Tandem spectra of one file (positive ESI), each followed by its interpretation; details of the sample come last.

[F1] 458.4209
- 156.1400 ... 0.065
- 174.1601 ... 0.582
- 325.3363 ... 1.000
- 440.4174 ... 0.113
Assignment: Best ion formula, uncertain: C27H56NO4+. This scan alone may not settle the call. (p = 0.78). It comes off at 14.6 min.

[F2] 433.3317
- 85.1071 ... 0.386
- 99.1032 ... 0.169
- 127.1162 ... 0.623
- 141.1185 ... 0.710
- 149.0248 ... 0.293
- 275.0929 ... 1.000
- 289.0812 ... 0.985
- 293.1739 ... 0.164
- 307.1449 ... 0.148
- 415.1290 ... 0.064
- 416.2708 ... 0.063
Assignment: Best ion formula, uncertain: C27H45O4+. This scan alone may not settle the call. Much of the strong signal is not assigned to this ion. It comes off at 14.9 min.

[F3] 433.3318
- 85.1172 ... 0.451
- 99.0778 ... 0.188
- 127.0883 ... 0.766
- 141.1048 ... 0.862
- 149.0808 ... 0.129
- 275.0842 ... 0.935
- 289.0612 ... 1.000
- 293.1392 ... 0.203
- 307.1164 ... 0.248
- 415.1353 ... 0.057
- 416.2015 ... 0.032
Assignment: Best ion formula, uncertain: C27H45O4+. This scan alone may not settle the call. Much of the strong signal is not assigned to this ion. It comes off at 14.5 min.

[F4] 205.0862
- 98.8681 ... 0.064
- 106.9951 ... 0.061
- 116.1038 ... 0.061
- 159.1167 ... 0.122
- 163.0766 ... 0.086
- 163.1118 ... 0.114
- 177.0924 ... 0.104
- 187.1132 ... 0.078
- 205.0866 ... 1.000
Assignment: Best ion formula, uncertain: C12H13O3+. This scan alone may not settle the call. It comes off at 14.9 min.

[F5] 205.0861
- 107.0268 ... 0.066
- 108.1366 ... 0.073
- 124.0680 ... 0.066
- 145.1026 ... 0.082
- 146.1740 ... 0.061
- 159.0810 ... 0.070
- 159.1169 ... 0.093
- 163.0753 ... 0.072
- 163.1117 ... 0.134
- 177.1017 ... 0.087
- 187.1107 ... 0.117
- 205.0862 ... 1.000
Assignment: The ion is C12H13O3+. This scan alone may not settle the call. It comes off at 14.6 min.

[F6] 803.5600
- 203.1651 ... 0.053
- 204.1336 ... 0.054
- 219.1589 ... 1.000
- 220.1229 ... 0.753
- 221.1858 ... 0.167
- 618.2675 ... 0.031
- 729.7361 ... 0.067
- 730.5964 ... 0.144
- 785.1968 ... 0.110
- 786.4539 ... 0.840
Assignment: Best ion formula, uncertain: C48H73N4O6+. The selected precursor is its M+2 isotope peak. It comes off at 14.4 min.

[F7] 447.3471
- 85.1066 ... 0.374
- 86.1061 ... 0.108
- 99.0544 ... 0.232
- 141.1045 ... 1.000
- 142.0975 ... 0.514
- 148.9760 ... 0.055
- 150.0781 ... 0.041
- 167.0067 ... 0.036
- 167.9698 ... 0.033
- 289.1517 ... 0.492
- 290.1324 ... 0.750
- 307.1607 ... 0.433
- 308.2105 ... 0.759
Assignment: Best ion formula, uncertain: C28H47O4+. This scan alone may not settle the call. Much of the strong signal is not assigned to this ion. It comes off at 14.9 min.

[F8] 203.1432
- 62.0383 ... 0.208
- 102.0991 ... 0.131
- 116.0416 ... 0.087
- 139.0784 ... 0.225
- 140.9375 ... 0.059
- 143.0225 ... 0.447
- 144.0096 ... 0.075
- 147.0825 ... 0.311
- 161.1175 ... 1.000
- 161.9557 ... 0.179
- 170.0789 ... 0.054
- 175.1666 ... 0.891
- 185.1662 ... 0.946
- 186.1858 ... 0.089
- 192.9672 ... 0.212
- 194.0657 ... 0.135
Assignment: Best ion formula, uncertain: C14H19O+. This scan alone may not settle the call. Much of the strong signal is not assigned to this ion. It comes off at 14.4 min.

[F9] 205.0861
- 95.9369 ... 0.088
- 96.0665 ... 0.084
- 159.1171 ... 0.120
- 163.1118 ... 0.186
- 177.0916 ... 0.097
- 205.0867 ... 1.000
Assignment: Best ion formula, uncertain: C12H13O3+. This scan alone may not settle the call. It comes off at 14.5 min.

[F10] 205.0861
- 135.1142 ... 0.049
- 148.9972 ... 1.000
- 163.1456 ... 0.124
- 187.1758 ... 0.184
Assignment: Best ion formula, uncertain: C12H13O3+. This scan alone may not settle the call. Much of the strong signal is not assigned to this ion. It comes off at 14.5 min.

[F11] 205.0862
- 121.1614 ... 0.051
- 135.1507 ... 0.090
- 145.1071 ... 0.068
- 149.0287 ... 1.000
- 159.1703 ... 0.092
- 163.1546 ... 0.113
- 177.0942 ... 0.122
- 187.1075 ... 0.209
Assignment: The ion is C12H13O3+. This scan alone may not settle the call. Much of the strong signal is not assigned to this ion. It comes off at 14.9 min.

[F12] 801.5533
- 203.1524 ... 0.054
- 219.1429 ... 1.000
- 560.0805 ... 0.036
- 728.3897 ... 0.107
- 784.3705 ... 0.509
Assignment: Best ion formula, uncertain: C48H73N4O6+. This scan alone may not settle the call. Much of the strong signal is not assigned to this ion. It comes off at 14.4 min.

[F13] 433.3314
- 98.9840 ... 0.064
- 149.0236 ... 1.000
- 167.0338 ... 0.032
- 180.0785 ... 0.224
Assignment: Ion C27H45O4+, likely [M+H]+ of C27H44O4; structure open. (p = 0.73). It comes off at 14.3 min.
Candidates for C27H44O4 [M+H]+, with the chance of each: 2-O-decyl 1-O-nonyl benzene-1,2-dicarboxylate, CCCCCCCCCCOC(=O)c1ccccc1C(=O)OCCCCCCCCC (0.10); none of these (0.90)
Annotated peaks: m/z 149.0236 C8H5O3+

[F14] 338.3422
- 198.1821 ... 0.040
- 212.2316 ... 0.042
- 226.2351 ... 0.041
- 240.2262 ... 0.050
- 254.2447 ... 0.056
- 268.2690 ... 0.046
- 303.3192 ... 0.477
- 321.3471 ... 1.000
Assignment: The ion is C22H44NO+. This scan alone may not settle the call. Much of the strong signal is not assigned to this ion. It comes off at 14.5 min.

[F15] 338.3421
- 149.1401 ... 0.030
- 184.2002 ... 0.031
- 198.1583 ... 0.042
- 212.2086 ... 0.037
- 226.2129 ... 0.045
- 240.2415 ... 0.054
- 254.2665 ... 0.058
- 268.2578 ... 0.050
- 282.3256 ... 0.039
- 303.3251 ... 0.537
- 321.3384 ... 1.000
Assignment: Ion C22H44NO+, likely [M+H]+ of C22H43NO; structure open. This scan alone may not settle the call. (p = 0.71). It comes off at 14.7 min.

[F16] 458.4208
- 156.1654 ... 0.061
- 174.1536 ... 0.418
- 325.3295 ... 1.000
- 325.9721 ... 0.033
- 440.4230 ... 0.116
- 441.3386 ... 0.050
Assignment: Best ion formula, uncertain: C27H56NO4+. This scan alone may not settle the call. It comes off at 14.9 min.

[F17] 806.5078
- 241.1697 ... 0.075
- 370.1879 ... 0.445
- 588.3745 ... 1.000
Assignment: Ion C48H69N3NaO6+, likely [M+Na]+ of C48H69N3O6; structure open. This scan alone may not settle the call. (p = 0.75). It comes off at 14.4 min.
Candidates for C48H69N3O6 [M+Na]+, with the chance of each: Irganox 3114, CC(C)(C)c1cc(Cn2c(=O)n(Cc3cc(C(C)(C)C)c(O)c(C(C)(C)C)c3)c(=O)n(Cc3cc(C(C)(C)C)c(O)c(C(C)(C)C)c3)c2=O)cc(C(C)(C)C)c1O (0.30); none of these (0.70)
Annotated peaks: m/z 588.3745 C34H51N3NaO4+; m/z 370.1879 C22H25N3NaO+

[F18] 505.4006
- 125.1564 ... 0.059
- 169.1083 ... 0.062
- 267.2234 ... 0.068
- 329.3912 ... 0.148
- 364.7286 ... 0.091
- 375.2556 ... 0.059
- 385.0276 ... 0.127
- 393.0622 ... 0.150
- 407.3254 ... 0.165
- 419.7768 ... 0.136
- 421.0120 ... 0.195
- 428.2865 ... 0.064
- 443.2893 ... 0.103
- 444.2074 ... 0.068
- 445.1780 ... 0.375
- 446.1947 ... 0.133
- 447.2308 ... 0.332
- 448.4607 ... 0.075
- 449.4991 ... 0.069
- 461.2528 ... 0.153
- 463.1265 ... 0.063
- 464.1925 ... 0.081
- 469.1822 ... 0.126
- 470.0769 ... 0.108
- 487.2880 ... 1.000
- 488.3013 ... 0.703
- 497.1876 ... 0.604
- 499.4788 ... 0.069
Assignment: Best ion formula, uncertain: C30H53N2O4+. This scan alone may not settle the call. Much of the strong signal is not assigned to this ion. It comes off at 14.7 min.

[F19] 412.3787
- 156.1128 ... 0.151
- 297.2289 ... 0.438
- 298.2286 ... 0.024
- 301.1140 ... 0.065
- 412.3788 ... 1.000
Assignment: The ion is C25H50NO3+. This scan alone may not settle the call. It comes off at 15.0 min.

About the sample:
Organism: Homo sapiens
MS platform: LTQ Velos ETD
Method: LC-MS/MS lipidomics, positive mode
Clinical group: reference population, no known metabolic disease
Material: cerebrospinal fluid
Project: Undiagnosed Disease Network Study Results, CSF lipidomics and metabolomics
